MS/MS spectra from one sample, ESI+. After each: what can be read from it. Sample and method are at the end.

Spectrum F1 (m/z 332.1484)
m_z:105.034 | int:11 | ion:C7H5O+ benzoyl; m_z:149.060 | int:100 | ion:C9H9O2+; m_z:315.126 | int:18 | ion:C18H19O5+; m_z:332.150 | int:9 | ion:C18H22NO5+ precursor
Annotation: [M+NH4]+ of C18H18O5, probably Diethylene glycol dibenzoate, O=C(OCCOCCOC(=O)c1ccccc1)c1ccccc1. Class: Benzene and substituted derivatives. Retention time: 36 s.
Chance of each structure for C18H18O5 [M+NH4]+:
- Diethylene glycol dibenzoate, O=C(OCCOCCOC(=O)c1ccccc1)c1ccccc1 87%
- something else 13%

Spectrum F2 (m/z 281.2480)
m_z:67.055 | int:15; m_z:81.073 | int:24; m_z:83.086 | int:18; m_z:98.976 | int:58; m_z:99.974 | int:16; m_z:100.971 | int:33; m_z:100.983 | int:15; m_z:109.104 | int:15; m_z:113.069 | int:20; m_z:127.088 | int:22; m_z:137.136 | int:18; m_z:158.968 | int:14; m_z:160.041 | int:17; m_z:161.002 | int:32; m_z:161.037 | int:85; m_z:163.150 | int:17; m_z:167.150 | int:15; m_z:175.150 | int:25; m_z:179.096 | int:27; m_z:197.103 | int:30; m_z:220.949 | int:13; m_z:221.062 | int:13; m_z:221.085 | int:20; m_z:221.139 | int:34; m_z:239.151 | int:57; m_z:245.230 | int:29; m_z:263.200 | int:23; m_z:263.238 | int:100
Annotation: Neutral losses: H2O to 263.238. Low-mass fragments fit 163.150 C12H19+, 83.086 C6H11+, 67.055 C5H7+. No confident formula. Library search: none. Retention time: 51 s.

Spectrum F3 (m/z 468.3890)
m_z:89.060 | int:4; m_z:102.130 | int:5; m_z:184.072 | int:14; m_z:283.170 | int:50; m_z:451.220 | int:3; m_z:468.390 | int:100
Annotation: The ion is C24H54NO7+. A better scan would help confirm this. Retention time: 60 s.

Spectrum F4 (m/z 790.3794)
m_z:387.179 | int:20 | ion:C22H27O6+; m_z:404.204 | int:13; m_z:414.215 | int:100 | ion:C20H32NO8+; m_z:415.218 | int:91 | ion:C17H35O11+; m_z:790.383 | int:5 | ion:C44H56NO12+ precursor
Annotation: Likely formula C22H26O6 ([2M+NH4]+, ion C44H56NO12+). Another ion of the same compound would help confirm this. Retention time: 34 s.

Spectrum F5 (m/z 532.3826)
m_z:57.073 | int:1; m_z:121.065 | int:2 | ion:C8H9O+; m_z:133.085 | int:2; m_z:133.099 | int:2; m_z:147.083 | int:5; m_z:163.074 | int:2 | ion:C10H11O2+; m_z:165.091 | int:3 | ion:C10H13O2+; m_z:177.114 | int:1; m_z:209.119 | int:1; m_z:211.137 | int:3; m_z:233.189 | int:6 | ion:C16H25O+; m_z:277.220 | int:11; m_z:315.183 | int:1; m_z:321.239 | int:2; m_z:371.158 | int:2; m_z:403.227 | int:1; m_z:403.237 | int:3 | ion:C20H35O8+; m_z:403.264 | int:2; m_z:515.360 | int:36 | ion:C28H51O8+; m_z:532.385 | int:100 | ion:C28H54NO8+ precursor
Annotation: [M+NH4]+ of C28H50O8, probably CC(C)(C)CC(C)(C)c1ccc(OCCOCCOCCOCCOCCOCCOCCO)cc1. Class: Benzene and substituted derivatives. Retention time: 65 s.
Chance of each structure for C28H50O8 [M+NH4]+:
- CC(C)(C)CC(C)(C)c1ccc(OCCOCCOCCOCCOCCOCCOCCO)cc1 71%
- CCCCCC(C)(C)c1ccc(OCCOCCOCCOCCOCCOCCOCCO)cc1 3%
- something else 26%

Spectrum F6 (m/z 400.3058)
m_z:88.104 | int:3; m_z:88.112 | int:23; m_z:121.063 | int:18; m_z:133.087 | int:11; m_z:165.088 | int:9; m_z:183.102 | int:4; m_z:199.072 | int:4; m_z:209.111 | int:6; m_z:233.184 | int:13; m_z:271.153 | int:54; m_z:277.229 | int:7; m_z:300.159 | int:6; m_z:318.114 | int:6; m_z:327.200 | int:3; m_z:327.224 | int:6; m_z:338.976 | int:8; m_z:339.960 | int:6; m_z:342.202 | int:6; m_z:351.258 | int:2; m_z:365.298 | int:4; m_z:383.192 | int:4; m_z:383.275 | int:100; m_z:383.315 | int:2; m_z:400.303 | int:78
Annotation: The ion is C22H42NO5+. A better scan would help confirm this. Retention time: 70 s.

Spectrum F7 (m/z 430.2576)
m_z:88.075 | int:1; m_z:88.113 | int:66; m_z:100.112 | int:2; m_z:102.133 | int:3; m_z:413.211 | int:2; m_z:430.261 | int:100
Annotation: Low-mass fragments fit 88.113 C5H14N+. Tentative formulas, best first: C25H36NO5+, score 0.41. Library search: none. Retention time: 54 s.

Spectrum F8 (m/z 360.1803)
m_z:77.041 | int:2; m_z:105.035 | int:21 | ion:C7H5O+; m_z:163.076 | int:100 | ion:C10H11O2+; m_z:343.155 | int:29 | ion:C20H23O5+; m_z:360.180 | int:11 | ion:C20H26NO5+ precursor
Annotation: [M+NH4]+ of C20H22O5; a weak lead is Di(propylene glycol) dibenzoate, CC(COCC(C)OC(=O)c1ccccc1)OC(=O)c1ccccc1 or something close to it. Retention time: 54 s.
Chance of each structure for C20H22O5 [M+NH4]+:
- Di(propylene glycol) dibenzoate, CC(COCC(C)OC(=O)c1ccccc1)OC(=O)c1ccccc1 40%
- 3-(3-benzoyloxypropoxy)propyl benzoate, O=C(OCCCOCCCOC(=O)c1ccccc1)c1ccccc1 8%
- 2-(2-benzoyloxypropoxy)propyl benzoate, CC(COC(=O)c1ccccc1)OCC(C)OC(=O)c1ccccc1 4%
- 2-(1-benzoyloxypropan-2-yloxy)propyl benzoate, CC(COC(=O)c1ccccc1)OC(C)COC(=O)c1ccccc1 3%
- something else 45%

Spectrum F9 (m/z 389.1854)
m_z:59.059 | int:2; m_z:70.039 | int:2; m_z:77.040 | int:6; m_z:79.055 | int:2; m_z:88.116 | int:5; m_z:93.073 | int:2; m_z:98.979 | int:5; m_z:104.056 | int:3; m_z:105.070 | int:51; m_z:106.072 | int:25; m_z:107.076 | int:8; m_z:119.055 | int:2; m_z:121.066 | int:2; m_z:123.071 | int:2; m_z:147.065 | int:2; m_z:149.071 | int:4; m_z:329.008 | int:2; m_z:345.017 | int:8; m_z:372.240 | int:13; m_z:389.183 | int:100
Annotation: Ion formula probably C22H27O6+. What was isolated is the M+2 isotope of that ion. Retention time: 31 s.

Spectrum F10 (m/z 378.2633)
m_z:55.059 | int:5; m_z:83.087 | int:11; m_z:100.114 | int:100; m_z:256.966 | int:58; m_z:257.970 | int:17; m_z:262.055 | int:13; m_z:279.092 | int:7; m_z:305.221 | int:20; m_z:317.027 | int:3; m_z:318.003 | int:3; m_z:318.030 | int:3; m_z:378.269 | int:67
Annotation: Ion formula probably C22H36NO4+. A better scan would help confirm this. Some main peaks are unassigned, so the spectrum may be mixed. Retention time: 67 s.

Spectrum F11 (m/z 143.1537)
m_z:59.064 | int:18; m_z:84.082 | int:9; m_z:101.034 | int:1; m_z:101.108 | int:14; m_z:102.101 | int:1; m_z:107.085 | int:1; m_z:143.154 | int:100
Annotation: Likely formula C8H18N2 ([M+H]+, ion C8H19N2+). Retention time: 64 s.

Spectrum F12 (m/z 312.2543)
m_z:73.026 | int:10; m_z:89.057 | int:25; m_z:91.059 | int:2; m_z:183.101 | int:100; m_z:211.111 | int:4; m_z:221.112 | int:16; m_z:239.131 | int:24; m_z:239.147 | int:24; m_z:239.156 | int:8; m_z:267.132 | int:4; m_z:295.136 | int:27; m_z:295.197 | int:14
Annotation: Ion formula probably C18H34NO3+. A better scan would help confirm this. Retention time: 62 s.

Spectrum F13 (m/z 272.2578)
m_z:58.071 | int:1; m_z:67.059 | int:1; m_z:71.086 | int:1; m_z:83.087 | int:1; m_z:87.046 | int:8; m_z:88.110 | int:2; m_z:171.109 | int:1; m_z:212.238 | int:43 | ion:C14H30N+; m_z:213.121 | int:2; m_z:230.249 | int:3 | ion:C14H32NO+; m_z:237.231 | int:6; m_z:255.232 | int:12 | ion:C16H31O2+; m_z:272.260 | int:100 | ion:C16H34NO2+ precursor
Annotation: A weak lead: SPB 16:1;O2, C16H33NO2, [M+H]+. A better scan would help confirm this. Retention time: 74 s.

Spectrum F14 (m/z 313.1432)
m_z:65.040 | int:2; m_z:91.055 | int:70 | ion:C7H7+; m_z:121.032 | int:4; m_z:149.023 | int:100 | ion:C8H5O3+; m_z:205.087 | int:34 | ion:C12H13O3+; m_z:239.074 | int:12; m_z:313.143 | int:53 | ion:C19H21O4+ precursor
Annotation: [M+H]+ of C19H20O4; probably Benzyl butyl phthalate, CCCCOC(=O)c1ccccc1C(=O)OCc1ccccc1 or a near isomer. Class: Benzene and substituted derivatives. Retention time: 62 s.
Chance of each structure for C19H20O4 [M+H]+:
- Benzyl butyl phthalate, CCCCOC(=O)c1ccccc1C(=O)OCc1ccccc1 45%
- something else 55%

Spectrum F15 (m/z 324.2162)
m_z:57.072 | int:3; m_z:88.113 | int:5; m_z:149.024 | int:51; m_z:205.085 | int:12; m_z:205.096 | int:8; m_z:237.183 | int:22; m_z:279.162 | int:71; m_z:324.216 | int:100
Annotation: The ion is C18H30NO4+. A better scan would help confirm this. Retention time: 67 s.

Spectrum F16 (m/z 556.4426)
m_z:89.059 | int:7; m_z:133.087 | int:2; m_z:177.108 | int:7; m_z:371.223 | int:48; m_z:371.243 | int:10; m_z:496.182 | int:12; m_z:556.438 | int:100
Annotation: Ion formula probably C28H62NO9+. A better scan would help confirm this. Retention time: 70 s.

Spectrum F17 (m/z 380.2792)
m_z:60.083 | int:5; m_z:102.128 | int:100 | ion:C6H16N+; m_z:149.028 | int:5; m_z:185.150 | int:2; m_z:214.948 | int:2; m_z:215.949 | int:4; m_z:251.040 | int:4; m_z:259.972 | int:4; m_z:275.880 | int:3; m_z:322.199 | int:3
Annotation: Ion formula probably C22H38NO4+. A better scan would help confirm this. Retention time: 72 s.
Chance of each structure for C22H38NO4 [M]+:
- CCC(C)(C)C(O)(C(=O)OCC[N+](CC)(CC)CC)c1ccc(OC)cc1 14%
- something else 86%

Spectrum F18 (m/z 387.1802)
m_z:77.040 | int:4; m_z:79.056 | int:4; m_z:91.053 | int:2; m_z:93.070 | int:4; m_z:105.071 | int:98 | ion:C8H9+; m_z:119.051 | int:3; m_z:121.065 | int:16 | ion:C8H9O+; m_z:129.055 | int:2; m_z:147.064 | int:4; m_z:267.123 | int:4 | ion:C14H19O5+; m_z:281.104 | int:4; m_z:369.170 | int:6 | ion:C22H25O5+; m_z:387.180 | int:100 | ion:C22H27O6+ precursor
Annotation: Likely formula C22H26O6 ([M+H]+, ion C22H27O6+). Retention time: 36 s.
Chance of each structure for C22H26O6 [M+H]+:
- Cc1ccc(C2OC3COC(c4ccc(C)cc4)OC3C(C(O)CO)O2)cc1 51%
- Cc1ccc(C2OCC(C3OC(c4ccc(C)cc4)OC3C(O)CO)O2)cc1 5%
- Cc1ccc(C2OCC(C(O)C(O)C3COC(c4ccc(C)cc4)O3)O2)cc1 4%
- something else 40%

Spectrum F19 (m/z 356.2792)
m_z:59.060 | int:3; m_z:73.030 | int:16; m_z:87.047 | int:5; m_z:88.116 | int:2; m_z:89.059 | int:10; m_z:121.065 | int:14 | ion:C8H9O+; m_z:133.083 | int:5; m_z:165.090 | int:12 | ion:C10H13O2+; m_z:165.111 | int:3; m_z:177.109 | int:5; m_z:190.898 | int:7; m_z:227.127 | int:88 | ion:C12H19O4+; m_z:253.146 | int:8; m_z:283.175 | int:25; m_z:311.166 | int:14; m_z:311.181 | int:2; m_z:339.177 | int:4; m_z:339.248 | int:15; m_z:339.270 | int:10; m_z:356.280 | int:100 | ion:C20H38NO4+ precursor
Annotation: [M+NH4]+ of C20H34O4; a weak lead is CC(C)(C)CC(C)(C)c1ccc(OCCOCCOCCO)cc1 or something close to it. Retention time: 62 s.
Chance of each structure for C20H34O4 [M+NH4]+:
- CC(C)(C)CC(C)(C)c1ccc(OCCOCCOCCO)cc1 40%
- something else 60%

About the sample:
Sample origin: Homo sapiens
Run details: material: subcutaneous adipose tissue; method: QTOF positive mode; treatment: before acute exercise
Study: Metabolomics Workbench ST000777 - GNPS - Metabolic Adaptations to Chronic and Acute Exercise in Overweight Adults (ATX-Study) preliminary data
